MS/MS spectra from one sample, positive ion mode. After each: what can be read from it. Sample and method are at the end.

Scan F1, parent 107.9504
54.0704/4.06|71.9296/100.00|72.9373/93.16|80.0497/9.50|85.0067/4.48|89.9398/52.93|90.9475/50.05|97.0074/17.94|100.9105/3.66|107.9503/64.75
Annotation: Reads as inorganic or metal-containing ion. RT 748 s.

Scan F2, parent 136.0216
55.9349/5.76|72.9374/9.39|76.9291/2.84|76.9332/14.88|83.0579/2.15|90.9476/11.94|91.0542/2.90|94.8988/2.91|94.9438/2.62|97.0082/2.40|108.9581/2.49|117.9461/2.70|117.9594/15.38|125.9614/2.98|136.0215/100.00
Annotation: Reads as inorganic or metal-containing ion. RT 748 s.

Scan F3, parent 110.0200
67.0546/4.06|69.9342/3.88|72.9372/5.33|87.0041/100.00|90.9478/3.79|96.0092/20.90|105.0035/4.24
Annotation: Probably not a sample metabolite as such: magnesium adduct ion, MgC2H4N3O+. RT 746 s.

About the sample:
Organism or sample type: Homo sapiens
Mass spectrometer: Q Exactive
Preparation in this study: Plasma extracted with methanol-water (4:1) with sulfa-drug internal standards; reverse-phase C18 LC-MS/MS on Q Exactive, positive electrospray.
This injection: sampling clock time: 17:20; material: blood plasma; clinical group: sleep deprivation; method: C18 positive mode Q Exactive; extract: methanol-water (4:1); time: Visit2
Title: ONR Primary - Human-Plasma
Keywords: GNPS, metabolomics, sleep, humans
